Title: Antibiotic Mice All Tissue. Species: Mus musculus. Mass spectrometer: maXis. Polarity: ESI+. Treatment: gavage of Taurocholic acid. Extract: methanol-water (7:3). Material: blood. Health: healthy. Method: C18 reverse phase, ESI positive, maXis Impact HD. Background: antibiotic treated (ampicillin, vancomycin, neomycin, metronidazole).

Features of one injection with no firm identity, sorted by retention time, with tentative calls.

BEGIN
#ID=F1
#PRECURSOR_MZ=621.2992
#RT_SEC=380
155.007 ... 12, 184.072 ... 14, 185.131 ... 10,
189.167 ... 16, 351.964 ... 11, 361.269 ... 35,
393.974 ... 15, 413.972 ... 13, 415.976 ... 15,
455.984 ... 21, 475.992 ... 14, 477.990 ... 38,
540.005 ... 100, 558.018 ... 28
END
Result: The ion is C29H50O12P+. Some main peaks are unassigned, so the spectrum may be mixed.

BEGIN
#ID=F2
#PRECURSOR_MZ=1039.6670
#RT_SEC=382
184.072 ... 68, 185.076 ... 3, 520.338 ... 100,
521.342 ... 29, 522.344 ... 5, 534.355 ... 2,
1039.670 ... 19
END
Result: Best ion formula, uncertain: C52H101N2O14P2+. Some main peaks are unassigned, so the spectrum may be mixed.

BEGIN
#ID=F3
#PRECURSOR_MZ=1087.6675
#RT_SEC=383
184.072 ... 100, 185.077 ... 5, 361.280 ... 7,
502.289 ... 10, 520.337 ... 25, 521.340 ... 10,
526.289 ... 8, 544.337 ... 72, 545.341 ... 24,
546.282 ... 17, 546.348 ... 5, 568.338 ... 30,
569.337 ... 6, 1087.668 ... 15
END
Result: Best ion formula, uncertain: C56H101N2O14P2+. This scan alone may not settle the call. Some main peaks are unassigned, so the spectrum may be mixed.

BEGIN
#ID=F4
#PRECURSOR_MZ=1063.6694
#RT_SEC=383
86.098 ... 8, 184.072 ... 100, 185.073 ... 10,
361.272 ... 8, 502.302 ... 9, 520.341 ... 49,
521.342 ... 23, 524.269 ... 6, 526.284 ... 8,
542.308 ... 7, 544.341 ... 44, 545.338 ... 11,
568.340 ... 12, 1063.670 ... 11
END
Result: Best ion formula, uncertain: C52H100N2NaO14P2+. What was isolated is the M+2 isotope of that ion.

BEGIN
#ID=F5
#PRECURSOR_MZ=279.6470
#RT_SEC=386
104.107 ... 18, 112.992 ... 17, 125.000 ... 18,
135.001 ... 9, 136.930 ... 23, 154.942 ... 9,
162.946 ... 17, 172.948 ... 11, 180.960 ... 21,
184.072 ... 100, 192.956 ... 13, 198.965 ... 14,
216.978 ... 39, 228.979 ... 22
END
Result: Unassigned.

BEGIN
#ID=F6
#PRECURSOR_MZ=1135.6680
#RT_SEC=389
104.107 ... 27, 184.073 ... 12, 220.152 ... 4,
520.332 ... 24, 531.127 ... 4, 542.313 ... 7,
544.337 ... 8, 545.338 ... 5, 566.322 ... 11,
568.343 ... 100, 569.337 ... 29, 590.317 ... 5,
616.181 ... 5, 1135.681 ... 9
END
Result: The ion is C60H101N2O14P2+. Some main peaks are unassigned, so the spectrum may be mixed.

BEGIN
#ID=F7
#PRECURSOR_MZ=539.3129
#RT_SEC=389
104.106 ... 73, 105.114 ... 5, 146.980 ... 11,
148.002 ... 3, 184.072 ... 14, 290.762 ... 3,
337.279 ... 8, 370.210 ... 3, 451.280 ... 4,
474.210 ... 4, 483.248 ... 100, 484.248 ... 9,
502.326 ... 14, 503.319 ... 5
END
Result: Losses from the precursor: C4H8 to 483.248. Fragments with one fitting formula: 104.106 C5H14NO+.

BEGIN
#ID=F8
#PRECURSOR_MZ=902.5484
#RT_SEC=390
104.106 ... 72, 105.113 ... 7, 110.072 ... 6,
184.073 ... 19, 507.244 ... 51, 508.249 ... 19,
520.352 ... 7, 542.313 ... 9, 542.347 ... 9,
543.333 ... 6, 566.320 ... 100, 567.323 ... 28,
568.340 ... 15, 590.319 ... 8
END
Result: Fragments with one fitting formula: 105.113 C3H13N4+, 104.106 C5H14NO+.

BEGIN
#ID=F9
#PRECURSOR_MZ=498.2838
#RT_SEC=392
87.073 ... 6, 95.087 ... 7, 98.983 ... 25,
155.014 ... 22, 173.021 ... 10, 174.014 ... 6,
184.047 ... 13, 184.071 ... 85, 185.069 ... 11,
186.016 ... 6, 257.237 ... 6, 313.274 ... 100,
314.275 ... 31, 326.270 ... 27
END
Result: Tentatively the lipid LPS 16:0 (C22H44NO9P, [M+H]+).
Peak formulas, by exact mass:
98.983 H4O4P+
173.021 C3H10O6P+
186.016 C3H9NO6P+
313.274 C19H37O3+
326.270 C19H36NO3+

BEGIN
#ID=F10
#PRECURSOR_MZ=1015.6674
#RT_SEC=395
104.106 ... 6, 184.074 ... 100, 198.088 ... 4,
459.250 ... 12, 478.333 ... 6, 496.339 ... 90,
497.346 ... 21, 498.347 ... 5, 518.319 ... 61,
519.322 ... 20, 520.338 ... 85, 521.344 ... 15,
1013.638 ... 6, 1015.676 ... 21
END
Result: Tentatively the lipid LPC 17:1 (C25H50NO7P, [2M+H]+). This ion alone may not settle the call.
Peak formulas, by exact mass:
104.106 C5H14NO+
198.088 C6H17NO4P+
1015.676 precursor

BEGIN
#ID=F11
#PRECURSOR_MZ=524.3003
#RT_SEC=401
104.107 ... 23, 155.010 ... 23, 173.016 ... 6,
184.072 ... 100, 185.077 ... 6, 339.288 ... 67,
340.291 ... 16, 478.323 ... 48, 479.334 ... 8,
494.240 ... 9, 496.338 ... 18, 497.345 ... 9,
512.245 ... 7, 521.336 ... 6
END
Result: Best ion formula, uncertain: C24H47NO9P+. Likely class: Glycerophospholipids. This scan alone may not settle the call.
Peak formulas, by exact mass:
104.107 C5H14NO+
155.010 C3H8O5P+
339.288 C21H39O3+

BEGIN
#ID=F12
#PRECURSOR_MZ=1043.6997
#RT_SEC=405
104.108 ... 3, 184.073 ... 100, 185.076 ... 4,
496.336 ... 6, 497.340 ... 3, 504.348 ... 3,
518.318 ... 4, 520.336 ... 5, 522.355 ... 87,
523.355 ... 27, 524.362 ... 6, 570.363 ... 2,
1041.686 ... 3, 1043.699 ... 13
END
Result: The ion is C52H105N2O14P2+. Some main peaks are unassigned, so the spectrum may be mixed.

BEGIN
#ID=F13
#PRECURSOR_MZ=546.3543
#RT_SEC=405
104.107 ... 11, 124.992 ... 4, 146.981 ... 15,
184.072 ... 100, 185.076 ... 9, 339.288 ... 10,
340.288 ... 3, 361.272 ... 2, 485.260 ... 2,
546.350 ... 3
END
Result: Tentatively the lipid LPC 20:3 (C28H52NO7P, [M+H]+).
Peak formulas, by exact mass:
104.107 C5H14NO+
339.288 C21H39O3+

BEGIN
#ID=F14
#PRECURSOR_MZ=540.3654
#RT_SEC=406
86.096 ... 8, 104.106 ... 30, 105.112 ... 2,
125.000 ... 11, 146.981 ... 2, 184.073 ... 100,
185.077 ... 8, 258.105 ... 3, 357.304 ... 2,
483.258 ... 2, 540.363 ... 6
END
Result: Ion C26H55NO8P+, likely [M+H]+ of C26H54NO8P; structure open. Likely class: Glycerophospholipids.
Peak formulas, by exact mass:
86.096 C5H12N+
104.106 C5H14NO+
125.000 C2H6O4P+
540.363 precursor

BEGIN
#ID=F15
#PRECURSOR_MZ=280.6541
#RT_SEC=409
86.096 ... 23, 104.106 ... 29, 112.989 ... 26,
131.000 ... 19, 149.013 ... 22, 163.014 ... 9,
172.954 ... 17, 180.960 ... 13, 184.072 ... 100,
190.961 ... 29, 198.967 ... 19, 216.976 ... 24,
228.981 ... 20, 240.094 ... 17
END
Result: Unknown.

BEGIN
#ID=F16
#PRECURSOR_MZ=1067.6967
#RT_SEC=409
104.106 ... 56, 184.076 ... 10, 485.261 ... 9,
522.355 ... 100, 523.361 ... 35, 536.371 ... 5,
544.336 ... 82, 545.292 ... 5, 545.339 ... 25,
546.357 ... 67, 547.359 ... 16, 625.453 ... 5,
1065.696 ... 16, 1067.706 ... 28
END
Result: Best ion formula, uncertain: C54H105N2O14P2+. This ion alone may not settle the call. Some main peaks are unassigned, so the spectrum may be mixed.

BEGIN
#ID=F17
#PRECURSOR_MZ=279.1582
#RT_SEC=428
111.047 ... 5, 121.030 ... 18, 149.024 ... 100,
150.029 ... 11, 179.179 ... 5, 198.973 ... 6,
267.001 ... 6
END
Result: Ion C16H23O4+, likely [M+H]+ of C16H22O4; structure open. Likely class: Benzene and substituted derivatives. This scan alone may not settle the call.
Peak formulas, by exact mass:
149.024 C8H5O3+
179.179 C13H23+ (loss of C3O4)
Candidates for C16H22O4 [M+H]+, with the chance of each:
Dibutyl phthalate, CCCCOC(=O)c1ccccc1C(=O)OCCCC (0.29)
Diisobutyl phthalate, CC(C)COC(=O)c1ccccc1C(=O)OCC(C)C (0.08)
none of these (0.63)

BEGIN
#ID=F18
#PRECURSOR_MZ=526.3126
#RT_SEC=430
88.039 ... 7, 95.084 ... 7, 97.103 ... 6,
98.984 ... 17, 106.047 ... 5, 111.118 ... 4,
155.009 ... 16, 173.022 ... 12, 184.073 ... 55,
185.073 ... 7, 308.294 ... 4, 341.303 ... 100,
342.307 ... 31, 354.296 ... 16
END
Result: Tentatively the lipid LPS 18:0 (C24H48NO9P, [M+H]+).
Peak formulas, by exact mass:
88.039 C3H6NO2+
98.984 H4O4P+
111.118 C8H15+
155.009 C3H8O5P+
308.294 C20H38NO+
341.303 C21H41O3+

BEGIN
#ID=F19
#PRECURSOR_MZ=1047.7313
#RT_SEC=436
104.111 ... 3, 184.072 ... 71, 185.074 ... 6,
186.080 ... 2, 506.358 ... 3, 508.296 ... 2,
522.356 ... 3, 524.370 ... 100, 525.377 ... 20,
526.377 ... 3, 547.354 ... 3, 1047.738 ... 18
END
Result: Best ion formula, uncertain: C52H109N2O14P2+. Some main peaks are unassigned, so the spectrum may be mixed.

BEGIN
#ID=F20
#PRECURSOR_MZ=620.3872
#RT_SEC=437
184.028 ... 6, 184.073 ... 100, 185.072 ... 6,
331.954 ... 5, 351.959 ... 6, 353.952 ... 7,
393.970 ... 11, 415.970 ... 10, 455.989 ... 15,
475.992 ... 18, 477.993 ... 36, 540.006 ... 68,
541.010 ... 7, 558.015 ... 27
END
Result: Best ion formula, uncertain: C31H59NO9P+.

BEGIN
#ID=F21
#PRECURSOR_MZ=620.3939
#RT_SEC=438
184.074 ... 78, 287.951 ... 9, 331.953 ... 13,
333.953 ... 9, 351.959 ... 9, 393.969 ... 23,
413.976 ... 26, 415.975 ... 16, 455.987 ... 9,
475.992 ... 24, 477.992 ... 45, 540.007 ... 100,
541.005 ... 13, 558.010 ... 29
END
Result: Best ion formula, uncertain: C31H59NO9P+. Some main peaks are unassigned, so the spectrum may be mixed.

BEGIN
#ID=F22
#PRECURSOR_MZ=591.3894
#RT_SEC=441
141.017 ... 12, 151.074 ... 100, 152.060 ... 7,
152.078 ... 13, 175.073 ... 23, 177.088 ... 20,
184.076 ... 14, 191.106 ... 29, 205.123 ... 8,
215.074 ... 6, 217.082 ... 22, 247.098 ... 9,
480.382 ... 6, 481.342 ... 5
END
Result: Best ion formula, uncertain: C34H55O8+. This scan alone may not settle the call.
Peak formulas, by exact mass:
141.017 C6H5O4+
151.074 C9H11O2+
191.106 C12H15O2+
205.123 C13H17O2+
215.074 C6H15O8+
247.098 C14H15O4+

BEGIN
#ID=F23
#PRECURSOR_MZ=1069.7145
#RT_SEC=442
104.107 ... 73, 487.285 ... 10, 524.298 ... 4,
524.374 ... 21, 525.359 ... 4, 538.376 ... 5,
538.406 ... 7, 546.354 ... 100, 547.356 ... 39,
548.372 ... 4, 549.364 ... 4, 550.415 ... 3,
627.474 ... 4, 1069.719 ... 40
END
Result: The ion is C52H108N2NaO14P2+. Some main peaks are unassigned, so the spectrum may be mixed.

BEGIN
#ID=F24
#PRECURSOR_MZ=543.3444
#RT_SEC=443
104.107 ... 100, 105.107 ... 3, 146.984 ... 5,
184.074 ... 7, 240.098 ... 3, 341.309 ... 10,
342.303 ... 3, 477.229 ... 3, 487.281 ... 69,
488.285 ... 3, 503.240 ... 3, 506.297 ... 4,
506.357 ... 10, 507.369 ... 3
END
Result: Best ion formula, uncertain: C24H52N2O9P+. This ion alone may not settle the call.
Peak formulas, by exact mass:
104.107 C5H14NO+
146.984 C4H4O4P+
487.281 C20H44N2O9P+ (loss of C4H8)

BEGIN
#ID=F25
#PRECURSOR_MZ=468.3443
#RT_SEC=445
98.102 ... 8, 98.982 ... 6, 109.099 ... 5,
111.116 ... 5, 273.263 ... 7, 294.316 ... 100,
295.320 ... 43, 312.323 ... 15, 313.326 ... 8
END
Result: Tentatively the lipid LPE O-18:0 (C23H50NO6P, [M+H]+). This scan alone may not settle the call.
Peak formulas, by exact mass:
111.116 C8H15+
294.316 C20H40N+
312.323 C20H42NO+

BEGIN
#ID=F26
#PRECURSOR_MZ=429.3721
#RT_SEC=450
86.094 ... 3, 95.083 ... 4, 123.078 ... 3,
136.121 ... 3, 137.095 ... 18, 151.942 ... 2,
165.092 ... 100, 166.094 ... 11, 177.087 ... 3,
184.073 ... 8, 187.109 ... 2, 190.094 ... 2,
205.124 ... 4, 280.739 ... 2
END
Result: Best ion formula, uncertain: C29H49O2+. This spectrum alone may not be enough to confirm it.
Peak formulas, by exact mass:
137.095 C9H13O+
165.092 C10H13O2+
Candidates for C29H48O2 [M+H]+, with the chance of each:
Cc1c(C)c2c(c(C)c1O)C=CC(C)(CCCC(C)CCCC(C)CCCC(C)C)O2 (0.19)
none of these (0.81)

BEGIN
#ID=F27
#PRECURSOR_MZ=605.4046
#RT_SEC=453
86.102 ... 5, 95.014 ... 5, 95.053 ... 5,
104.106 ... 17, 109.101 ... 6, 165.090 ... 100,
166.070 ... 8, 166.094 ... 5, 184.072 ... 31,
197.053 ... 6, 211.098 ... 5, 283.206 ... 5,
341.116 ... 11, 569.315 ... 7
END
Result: Fragments with one fitting formula: 104.106 C5H14NO+, 95.014 C5H3O2+.

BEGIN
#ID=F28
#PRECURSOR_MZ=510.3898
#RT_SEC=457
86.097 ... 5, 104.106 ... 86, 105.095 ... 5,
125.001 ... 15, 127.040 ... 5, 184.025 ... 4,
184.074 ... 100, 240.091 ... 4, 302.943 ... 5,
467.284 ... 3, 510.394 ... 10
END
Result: Probably LPC O-18:0, C26H56NO6P, as [M+H]+.
Peak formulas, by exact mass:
86.097 C5H12N+
104.106 C5H14NO+
125.001 C2H6O4P+
127.040 C6H7O3+
510.394 precursor

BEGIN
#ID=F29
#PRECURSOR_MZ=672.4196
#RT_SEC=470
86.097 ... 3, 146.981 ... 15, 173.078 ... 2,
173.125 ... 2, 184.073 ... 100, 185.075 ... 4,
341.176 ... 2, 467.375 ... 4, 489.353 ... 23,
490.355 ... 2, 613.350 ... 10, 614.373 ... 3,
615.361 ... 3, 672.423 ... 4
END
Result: Best ion formula, uncertain: C33H64NNaO9P+.
Peak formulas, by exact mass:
146.981 C2H5NaO4P+
613.350 C30H55NaO9P+ (loss of C3H9N)
672.423 precursor
